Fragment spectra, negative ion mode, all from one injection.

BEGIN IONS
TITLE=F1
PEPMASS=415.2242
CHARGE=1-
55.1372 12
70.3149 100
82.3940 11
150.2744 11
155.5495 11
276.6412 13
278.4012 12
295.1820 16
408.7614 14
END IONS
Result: Ion formula probably C23H31N2O5-. This scan alone may not settle the call. Some main peaks are unassigned, so the spectrum may be mixed. Elutes at 29.8 min. Collision energy 21.5.

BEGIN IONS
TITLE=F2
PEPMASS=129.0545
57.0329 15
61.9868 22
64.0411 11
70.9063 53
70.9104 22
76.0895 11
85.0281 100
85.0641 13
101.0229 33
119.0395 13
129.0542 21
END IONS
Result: Precursor loses C2H4 to 101.0229. The spectrum may be mixed. Elutes at 30.0 min. Collision energy 21.5.

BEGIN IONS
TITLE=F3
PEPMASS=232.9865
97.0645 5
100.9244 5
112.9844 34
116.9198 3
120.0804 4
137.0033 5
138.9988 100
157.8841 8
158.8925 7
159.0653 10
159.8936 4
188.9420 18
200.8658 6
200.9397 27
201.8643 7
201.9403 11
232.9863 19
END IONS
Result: Likely inorganic or metal-containing ion. Confidence 0.80. The spectrum may be mixed. Elutes at 29.7 min. Collision energy 21.5.

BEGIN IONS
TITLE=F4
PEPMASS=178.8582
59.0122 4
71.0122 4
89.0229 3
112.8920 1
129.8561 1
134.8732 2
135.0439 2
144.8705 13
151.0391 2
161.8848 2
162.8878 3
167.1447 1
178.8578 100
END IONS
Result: Likely inorganic or metal-containing ion. This scan alone may not settle the call. Confidence 0.78. Elutes at 30.0 min. Collision energy 21.5.

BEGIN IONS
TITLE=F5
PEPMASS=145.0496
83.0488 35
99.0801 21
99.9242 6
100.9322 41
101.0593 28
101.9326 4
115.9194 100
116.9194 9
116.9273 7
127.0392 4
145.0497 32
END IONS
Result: Likely inorganic or metal-containing ion. This scan alone may not settle the call. Confidence 0.78. The spectrum may be mixed. Elutes at 30.0 min. Collision energy 21.5.

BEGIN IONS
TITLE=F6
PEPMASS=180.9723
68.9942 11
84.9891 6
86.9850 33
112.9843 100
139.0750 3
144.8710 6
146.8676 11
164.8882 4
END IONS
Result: Likely inorganic or metal-containing ion. Confidence 0.80. Elutes at 29.9 min. Collision energy 21.5.

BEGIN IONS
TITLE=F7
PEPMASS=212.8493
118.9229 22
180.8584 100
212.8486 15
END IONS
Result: Likely inorganic or metal-containing ion. Confidence 0.80. Elutes at 29.8 min. Collision energy 21.5.

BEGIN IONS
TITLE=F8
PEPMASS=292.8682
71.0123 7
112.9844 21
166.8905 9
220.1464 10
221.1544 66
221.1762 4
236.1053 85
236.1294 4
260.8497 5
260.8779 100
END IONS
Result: Likely inorganic or metal-containing ion. This scan alone may not settle the call. Confidence 0.78. The spectrum may be mixed. Elutes at 29.8 min. Collision energy 21.5.

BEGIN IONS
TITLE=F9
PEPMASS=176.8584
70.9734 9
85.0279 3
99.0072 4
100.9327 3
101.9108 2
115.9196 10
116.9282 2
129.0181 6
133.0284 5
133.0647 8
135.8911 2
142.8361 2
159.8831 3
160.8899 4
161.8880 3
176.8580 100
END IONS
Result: Likely inorganic or metal-containing ion. This scan alone may not settle the call. Confidence 0.78. Elutes at 29.7 min. Collision energy 21.5.

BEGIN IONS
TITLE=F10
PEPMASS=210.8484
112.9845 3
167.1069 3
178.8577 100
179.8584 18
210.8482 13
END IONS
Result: Likely inorganic or metal-containing ion. Confidence 0.80. Elutes at 29.7 min. Collision energy 21.5.

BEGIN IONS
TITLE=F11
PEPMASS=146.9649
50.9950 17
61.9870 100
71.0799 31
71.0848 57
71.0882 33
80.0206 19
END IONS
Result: Likely inorganic or metal-containing ion. This scan alone may not settle the call. Confidence 0.78. The spectrum may be mixed. Elutes at 29.7 min. Collision energy 21.5.

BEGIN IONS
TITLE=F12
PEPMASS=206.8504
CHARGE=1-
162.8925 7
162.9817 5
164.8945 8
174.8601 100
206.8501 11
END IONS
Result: Likely inorganic or metal-containing ion. Confidence 0.80. The spectrum may be mixed. Elutes at 29.7 min. Collision energy 21.5.

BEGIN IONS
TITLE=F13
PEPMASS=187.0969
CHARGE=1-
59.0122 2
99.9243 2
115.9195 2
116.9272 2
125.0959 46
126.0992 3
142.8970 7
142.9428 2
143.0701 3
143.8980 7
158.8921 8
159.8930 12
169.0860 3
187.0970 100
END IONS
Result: Ion formula probably C9H15O4-. This spectrum alone may not be enough to confirm it. Elutes at 29.9 min. Collision energy 21.5.

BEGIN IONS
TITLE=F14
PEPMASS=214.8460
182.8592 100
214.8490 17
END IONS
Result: Likely inorganic or metal-containing ion. This scan alone may not settle the call. Confidence 0.78. The spectrum may be mixed. Elutes at 29.9 min. Collision energy 21.5.

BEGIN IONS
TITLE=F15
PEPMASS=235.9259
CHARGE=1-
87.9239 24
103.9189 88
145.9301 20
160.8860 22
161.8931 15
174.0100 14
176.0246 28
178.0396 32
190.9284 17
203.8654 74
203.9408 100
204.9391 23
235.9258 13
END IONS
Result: Likely inorganic or metal-containing ion. Confidence 0.80. Elutes at 29.7 min. Collision energy 21.5.

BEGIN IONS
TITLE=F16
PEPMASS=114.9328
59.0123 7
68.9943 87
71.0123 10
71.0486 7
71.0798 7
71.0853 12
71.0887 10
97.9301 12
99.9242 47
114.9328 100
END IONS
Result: Likely inorganic or metal-containing ion. This scan alone may not settle the call. Confidence 0.78. The spectrum may be mixed. Elutes at 29.8 min. Collision energy 21.5.

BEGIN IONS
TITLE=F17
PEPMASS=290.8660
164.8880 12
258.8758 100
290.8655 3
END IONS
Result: Likely inorganic or metal-containing ion. This scan alone may not settle the call. Confidence 0.78. Elutes at 29.9 min. Collision energy 21.5.

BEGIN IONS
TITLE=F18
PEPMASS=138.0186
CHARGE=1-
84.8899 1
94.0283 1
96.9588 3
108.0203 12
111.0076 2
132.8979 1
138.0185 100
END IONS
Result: Likely inorganic or metal-containing ion. This scan alone may not settle the call. Confidence 0.78. Elutes at 29.9 min. Collision energy 21.5.

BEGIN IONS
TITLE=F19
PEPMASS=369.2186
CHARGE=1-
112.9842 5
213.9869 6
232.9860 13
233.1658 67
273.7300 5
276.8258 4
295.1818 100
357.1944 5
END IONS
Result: Ion formula probably C22H29N2O3-. This ion alone may not settle the call. Confidence 0.62. Elutes at 29.7 min. Collision energy 21.5.
Assigned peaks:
m/z 233.1658 C14H21N2O- (C8H8O2 lost)
m/z 295.1818 C19H23N2O- (C3H6O2 lost)

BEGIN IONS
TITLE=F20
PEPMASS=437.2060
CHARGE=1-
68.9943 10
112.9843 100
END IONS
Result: Ion formula probably C23H30N2NaO5-. This ion alone may not settle the call. Elutes at 29.9 min. Collision energy 21.5.

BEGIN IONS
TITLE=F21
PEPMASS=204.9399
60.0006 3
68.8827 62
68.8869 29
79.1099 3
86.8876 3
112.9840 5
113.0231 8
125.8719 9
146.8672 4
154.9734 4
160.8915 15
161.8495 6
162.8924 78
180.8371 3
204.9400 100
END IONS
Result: Likely inorganic or metal-containing ion. This scan alone may not settle the call. Confidence 0.78. Elutes at 29.8 min. Collision energy 21.5.

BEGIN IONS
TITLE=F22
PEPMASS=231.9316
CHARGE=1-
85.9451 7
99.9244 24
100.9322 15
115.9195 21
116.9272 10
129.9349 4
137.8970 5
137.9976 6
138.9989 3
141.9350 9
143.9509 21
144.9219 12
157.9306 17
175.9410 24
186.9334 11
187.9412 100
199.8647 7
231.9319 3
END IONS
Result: Likely inorganic or metal-containing ion. Confidence 0.80. Elutes at 29.7 min. Collision energy 21.5.

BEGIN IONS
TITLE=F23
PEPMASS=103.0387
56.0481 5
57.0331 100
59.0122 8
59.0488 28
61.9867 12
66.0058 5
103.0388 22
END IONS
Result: Precursor loses CO2 to 59.0488, CH2O2 to 57.0331. Elutes at 29.8 min. Collision energy 21.5.

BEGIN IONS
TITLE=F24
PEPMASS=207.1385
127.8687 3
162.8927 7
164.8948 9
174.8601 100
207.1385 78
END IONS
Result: Likely inorganic or metal-containing ion. Confidence 0.80. The spectrum may be mixed. Elutes at 30.0 min. Collision energy 21.5.

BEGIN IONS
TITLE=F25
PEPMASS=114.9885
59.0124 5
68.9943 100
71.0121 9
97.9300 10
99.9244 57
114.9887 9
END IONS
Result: Likely inorganic or metal-containing ion. This scan alone may not settle the call. Confidence 0.78. The spectrum may be mixed. Elutes at 29.8 min. Collision energy 21.5.

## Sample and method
Organism or sample type: Solanum lycopersicum
Instrument: Thermo Q Exactive Plus Orbitrap
Material: roots
Treatment: control (no waterlogging)
Strain: Moneymaker
Extract: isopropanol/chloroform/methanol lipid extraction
Method: C30 reversed phase, negative mode
Sample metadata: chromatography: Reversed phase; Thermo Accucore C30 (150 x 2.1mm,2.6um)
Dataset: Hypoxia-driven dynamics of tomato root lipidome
